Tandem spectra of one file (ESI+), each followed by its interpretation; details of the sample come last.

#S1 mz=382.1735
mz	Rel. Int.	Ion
60.0560	33
70.0654	15	C4H8N+
116.0704	3
120.0554	3
137.0820	11	C6H9N4+
150.0772	5	C6H8N5+
176.0820	3
204.0767	13	C10H10N3O2+
209.0897	9
217.0717	3
225.0771	4
232.0716	14
236.0815	5
246.0981	6	C11H12N5O2+
254.0918	21
256.0824	10	C12H10N5O2+
264.0765	7
278.1034	6	C15H12N5O+
280.0825	3
280.1185	6	C15H14N5O+
282.0864	3
291.7835	7
292.7855	10
293.7803	6
294.0980	3
295.1292	5	C15H15N6O+ (C2H5N3O lost)
306.0982	100
307.0843	3
322.1402	4	C16H16N7O+ (CH4N2O lost)
323.1249	8	C16H15N6O2+ (CH5N3 lost)
324.1073	13	C14H12N8O2+•
336.1198	8	C16H14N7O2+ (CH6N2 lost)
348.1207	4
353.1466	40	C16H17N8O2+ (CH3N lost)
365.1465	21	C17H17N8O2+ (NH3 lost)
382.1727	10	C17H20N9O2+ precursor
Interpretation: Ion formula probably C17H20N9O2+. Another ion of the same compound would help confirm this. Eluted at 2.8 min.

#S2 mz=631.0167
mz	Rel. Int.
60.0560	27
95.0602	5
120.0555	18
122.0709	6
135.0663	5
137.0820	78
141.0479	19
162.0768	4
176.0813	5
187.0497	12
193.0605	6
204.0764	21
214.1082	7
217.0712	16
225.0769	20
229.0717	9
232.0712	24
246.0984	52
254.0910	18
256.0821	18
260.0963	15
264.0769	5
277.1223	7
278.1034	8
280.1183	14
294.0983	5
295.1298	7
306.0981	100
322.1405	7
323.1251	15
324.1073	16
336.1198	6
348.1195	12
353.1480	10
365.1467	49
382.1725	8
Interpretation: Low-mass fragments fit 137.0820 C6H9N4+, 135.0663 C6H7N4+, 122.0709 C6H8N3+, 120.0555 C6H6N3+. Eluted at 2.8 min.

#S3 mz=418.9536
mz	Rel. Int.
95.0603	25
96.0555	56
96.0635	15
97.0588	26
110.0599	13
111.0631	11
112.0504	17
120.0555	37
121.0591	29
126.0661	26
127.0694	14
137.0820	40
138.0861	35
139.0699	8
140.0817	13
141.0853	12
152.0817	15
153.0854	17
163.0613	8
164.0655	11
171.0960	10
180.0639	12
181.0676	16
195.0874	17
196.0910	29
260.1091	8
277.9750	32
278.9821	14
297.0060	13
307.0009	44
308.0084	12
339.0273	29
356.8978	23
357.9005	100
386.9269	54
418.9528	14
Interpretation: Mass differences fit CH4O to 386.9269. Low-mass fragments fit 152.0817 C7H10N3O+, 140.0817 C6H10N3O+, 137.0820 C6H9N4+, 126.0661 C5H8N3O+, 120.0555 C6H6N3+, 112.0504 C4H6N3O+, 110.0599 C6H8NO+, 96.0555 C4H6N3+, 95.0603 C5H7N2+. Eluted at 2.8 min.

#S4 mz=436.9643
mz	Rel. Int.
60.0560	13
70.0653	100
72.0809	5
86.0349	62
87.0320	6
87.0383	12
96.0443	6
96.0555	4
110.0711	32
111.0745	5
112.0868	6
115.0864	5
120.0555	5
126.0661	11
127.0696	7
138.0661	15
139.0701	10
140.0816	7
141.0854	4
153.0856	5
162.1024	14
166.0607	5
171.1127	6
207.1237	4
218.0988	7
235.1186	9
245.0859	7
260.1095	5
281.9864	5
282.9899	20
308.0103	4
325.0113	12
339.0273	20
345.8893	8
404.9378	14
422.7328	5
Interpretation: Mass differences fit CH4O to 404.9378. Low-mass fragments fit 171.1127 C8H15N2O2+, 162.1024 C9H12N3+, 140.0816 C6H10N3O+, 138.0661 C6H8N3O+, 126.0661 C5H8N3O+, 115.0864 C5H11N2O+, 112.0868 C5H10N3+, 110.0711 C5H8N3+, 96.0443 C5H6NO+, 72.0809 C4H10N+, 70.0653 C4H8N+. Possible markers: 110.0711 (histidine immonium), 70.0653 (proline immonium). Eluted at 2.9 min.

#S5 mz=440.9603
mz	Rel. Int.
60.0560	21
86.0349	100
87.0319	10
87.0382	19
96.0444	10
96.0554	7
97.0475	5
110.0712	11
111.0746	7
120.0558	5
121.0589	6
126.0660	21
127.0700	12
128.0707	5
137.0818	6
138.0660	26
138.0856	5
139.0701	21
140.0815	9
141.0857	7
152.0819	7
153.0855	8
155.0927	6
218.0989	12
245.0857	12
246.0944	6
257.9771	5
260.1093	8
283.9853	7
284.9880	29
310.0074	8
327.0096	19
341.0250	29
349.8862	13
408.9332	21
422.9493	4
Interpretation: Mass differences fit CH4O to 408.9332. Low-mass fragments fit 155.0927 C6H11N4O+, 152.0819 C7H10N3O+, 140.0815 C6H10N3O+, 138.0660 C6H8N3O+, 137.0818 C6H9N4+, 126.0660 C5H8N3O+, 120.0558 C6H6N3+, 110.0712 C5H8N3+, 96.0554 C4H6N3+, 96.0444 C5H6NO+. Eluted at 2.9 min.

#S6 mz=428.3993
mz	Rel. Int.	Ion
55.0547	3
60.0560	1
67.0545	4	C5H7+
70.0654	2
79.0542	2
81.0700	2
83.0856	1
93.0698	2
95.0854	9	C7H11+
96.0807	23	C6H10N+
97.1010	1
98.0599	1
98.0963	5	C6H12N+
107.0854	3
109.1011	2
110.0963	14	C7H12N+
112.1119	6	C7H14N+
116.0704	1
124.1116	1
136.1119	1
192.1745	100	C13H22N+
209.2010	49	C13H25N2+
220.2058	25	C15H26N+
246.0984	2
300.2684	3
339.7255	1
428.3996	38	C28H50N3+ precursor
Interpretation: Ion formula probably C28H50N3+. Eluted at 2.9 min.

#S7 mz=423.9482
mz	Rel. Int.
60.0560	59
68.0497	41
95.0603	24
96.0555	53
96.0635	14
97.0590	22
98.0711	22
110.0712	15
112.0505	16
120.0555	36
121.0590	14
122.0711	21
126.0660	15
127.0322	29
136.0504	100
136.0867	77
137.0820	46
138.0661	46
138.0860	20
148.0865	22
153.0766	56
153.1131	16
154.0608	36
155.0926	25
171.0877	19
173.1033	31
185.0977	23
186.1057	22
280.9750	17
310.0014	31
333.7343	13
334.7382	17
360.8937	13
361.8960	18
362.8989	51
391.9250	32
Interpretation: Low-mass fragments fit 173.1033 C6H13N4O2+, 171.0877 C6H11N4O2+, 155.0926 C6H11N4O+, 154.0608 C6H8N3O2+, 153.1131 C7H13N4+, 153.0766 C6H9N4O+, 148.0865 C8H10N3+, 138.0661 C6H8N3O+, 137.0820 C6H9N4+, 136.0867 C7H10N3+, 126.0660 C5H8N3O+, 122.0711 C6H8N3+, 120.0555 C6H6N3+, 112.0505 C4H6N3O+, 110.0712 C5H8N3+, 98.0711 C4H8N3+, 96.0555 C4H6N3+, 95.0603 C5H7N2+, 68.0497 C4H6N+. Possible markers: 110.0712 (histidine immonium). Eluted at 2.9 min.

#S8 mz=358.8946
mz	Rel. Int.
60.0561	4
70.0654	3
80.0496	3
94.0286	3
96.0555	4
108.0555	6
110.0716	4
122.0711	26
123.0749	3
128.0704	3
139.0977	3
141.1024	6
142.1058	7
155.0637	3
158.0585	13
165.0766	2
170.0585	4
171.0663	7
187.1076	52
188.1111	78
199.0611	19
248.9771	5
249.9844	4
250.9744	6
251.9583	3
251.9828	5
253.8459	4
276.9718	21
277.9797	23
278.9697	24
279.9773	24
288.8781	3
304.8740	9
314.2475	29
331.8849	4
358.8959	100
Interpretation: Low-mass fragments fit 141.1024 C7H13N2O+, 122.0711 C6H8N3+, 110.0716 C5H8N3+, 108.0555 C5H6N3+, 96.0555 C4H6N3+. Eluted at 2.9 min.

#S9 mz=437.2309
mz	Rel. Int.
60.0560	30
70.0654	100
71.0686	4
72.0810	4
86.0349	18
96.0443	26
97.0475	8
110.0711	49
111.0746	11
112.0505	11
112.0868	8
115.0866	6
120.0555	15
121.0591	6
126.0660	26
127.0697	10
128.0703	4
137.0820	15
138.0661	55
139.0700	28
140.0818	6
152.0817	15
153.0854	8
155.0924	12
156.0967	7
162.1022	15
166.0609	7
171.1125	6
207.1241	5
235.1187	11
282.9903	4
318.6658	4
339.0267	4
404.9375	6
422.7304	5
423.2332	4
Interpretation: Low-mass fragments fit 171.1125 C8H15N2O2+, 162.1022 C9H12N3+, 155.0924 C6H11N4O+, 152.0817 C7H10N3O+, 140.0818 C6H10N3O+, 138.0661 C6H8N3O+, 137.0820 C6H9N4+, 126.0660 C5H8N3O+, 120.0555 C6H6N3+, 115.0866 C5H11N2O+, 112.0868 C5H10N3+, 112.0505 C4H6N3O+, 110.0711 C5H8N3+, 96.0443 C5H6NO+, 70.0654 C4H8N+. Possible markers: 110.0711 (histidine immonium), 70.0654 (proline immonium). Eluted at 2.9 min.

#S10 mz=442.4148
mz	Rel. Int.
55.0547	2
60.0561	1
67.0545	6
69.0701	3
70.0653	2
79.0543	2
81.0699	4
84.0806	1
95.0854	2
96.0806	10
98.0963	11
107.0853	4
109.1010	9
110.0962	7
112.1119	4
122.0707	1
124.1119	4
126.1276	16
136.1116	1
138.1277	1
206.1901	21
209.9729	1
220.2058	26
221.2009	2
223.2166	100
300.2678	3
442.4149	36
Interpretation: Formula candidates: C29H52N3+ 0.56. Under C29H52N3+: peaks explained: 223.2166 C14H27N2+, 220.2058 C15H26N+, 206.1901 C14H24N+, 126.1276 C8H16N+, 124.1119 C8H14N+, 110.0962 C7H12N+, 109.1010 C8H13+, 107.0853 C8H11+, 98.0963 C6H12N+, 96.0806 C6H10N+, 67.0545 C5H7+. Eluted at 2.9 min.

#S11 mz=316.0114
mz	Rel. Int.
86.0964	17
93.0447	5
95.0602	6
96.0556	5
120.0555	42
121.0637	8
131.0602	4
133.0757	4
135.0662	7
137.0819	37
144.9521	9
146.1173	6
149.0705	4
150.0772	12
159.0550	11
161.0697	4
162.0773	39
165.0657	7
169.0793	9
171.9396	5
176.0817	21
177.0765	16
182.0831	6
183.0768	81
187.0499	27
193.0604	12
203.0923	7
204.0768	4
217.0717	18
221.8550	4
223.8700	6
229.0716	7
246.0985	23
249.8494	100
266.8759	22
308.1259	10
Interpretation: Low-mass fragments fit 95.0602 C5H7N2+, 86.0964 C5H12N+. Possible markers: 86.0964 (leucine or isoleucine immonium). Eluted at 2.9 min.

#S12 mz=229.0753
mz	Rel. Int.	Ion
60.0561	1
80.0495	6	C5H6N+
95.0603	2
109.0633	1
120.0554	7	C6H6N3+
121.0633	15	C6H7N3+•
121.0757	2
122.0711	17	C6H8N3+
123.0914	4	C7H11N2+
126.0369	4	C6H8NS+
135.0663	19	C6H7N4+ (C2H6O2S lost)
136.0742	11	C6H8N4+•
137.0820	49	C6H9N4+ (C2H4O2S lost)
138.0658	1
142.0319	2
146.0710	1
148.0866	1
149.0820	20	C7H9N4+ (CH4O2S lost)
163.0976	100	C8H11N4+ (H2O2S lost)
164.1055	77	C8H12N4+•
165.1133	6	C8H13N4+ (O2S lost)
170.0268	2
174.0329	1
229.0751	27	C8H13N4O2S+ precursor
Interpretation: Ion C8H13N4O2S+, likely [M+H]+ of C8H12N4O2S; structure open. Eluted at 2.9 min.

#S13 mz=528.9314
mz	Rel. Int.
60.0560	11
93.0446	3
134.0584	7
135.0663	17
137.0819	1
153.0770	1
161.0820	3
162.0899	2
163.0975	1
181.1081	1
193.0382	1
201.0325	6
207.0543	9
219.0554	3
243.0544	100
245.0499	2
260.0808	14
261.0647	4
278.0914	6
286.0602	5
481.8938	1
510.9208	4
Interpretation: Ion formula probably C13H17Br2N6O5S+. The selected precursor is its M+2 isotope peak. Eluted at 2.9 min.

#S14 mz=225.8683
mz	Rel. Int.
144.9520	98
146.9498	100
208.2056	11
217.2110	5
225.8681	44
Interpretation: Reads as inorganic or metal-containing ion. Eluted at 2.9 min.

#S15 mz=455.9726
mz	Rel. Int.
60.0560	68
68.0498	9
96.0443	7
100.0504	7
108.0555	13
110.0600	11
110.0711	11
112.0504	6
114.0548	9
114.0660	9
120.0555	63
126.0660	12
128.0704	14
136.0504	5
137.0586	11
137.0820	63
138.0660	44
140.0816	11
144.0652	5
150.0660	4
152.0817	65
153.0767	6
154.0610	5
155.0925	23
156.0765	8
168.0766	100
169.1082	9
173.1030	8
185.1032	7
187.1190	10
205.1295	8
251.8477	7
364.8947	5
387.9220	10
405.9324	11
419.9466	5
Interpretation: Low-mass fragments fit 173.1030 C6H13N4O2+, 169.1082 C7H13N4O+, 168.0766 C7H10N3O2+, 156.0765 C6H10N3O2+, 155.0925 C6H11N4O+, 153.0767 C6H9N4O+, 152.0817 C7H10N3O+, 140.0816 C6H10N3O+, 138.0660 C6H8N3O+, 137.0820 C6H9N4+, 128.0704 C6H10NO2+, 126.0660 C5H8N3O+, 120.0555 C6H6N3+, 114.0660 C4H8N3O+, 114.0548 C5H8NO2+, 112.0504 C4H6N3O+, 110.0711 C5H8N3+, 110.0600 C6H8NO+, 108.0555 C5H6N3+, 100.0504 C3H6N3O+, 96.0443 C5H6NO+, 68.0498 C4H6N+. Eluted at 2.9 min.

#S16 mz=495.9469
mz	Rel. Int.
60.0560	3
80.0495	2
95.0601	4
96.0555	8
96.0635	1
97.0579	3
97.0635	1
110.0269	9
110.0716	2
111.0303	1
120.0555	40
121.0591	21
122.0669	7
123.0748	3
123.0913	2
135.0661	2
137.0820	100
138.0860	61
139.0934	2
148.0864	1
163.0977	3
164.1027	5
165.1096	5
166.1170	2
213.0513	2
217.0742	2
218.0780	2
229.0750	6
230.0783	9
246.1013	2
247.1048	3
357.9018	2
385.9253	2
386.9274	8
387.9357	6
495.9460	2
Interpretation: Low-mass fragments fit 137.0820 C6H9N4+, 120.0555 C6H6N3+, 96.0555 C4H6N3+. Eluted at 3.0 min.

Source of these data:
Source given for the study: environmental samples
Acquired on: Q Exactive
Method: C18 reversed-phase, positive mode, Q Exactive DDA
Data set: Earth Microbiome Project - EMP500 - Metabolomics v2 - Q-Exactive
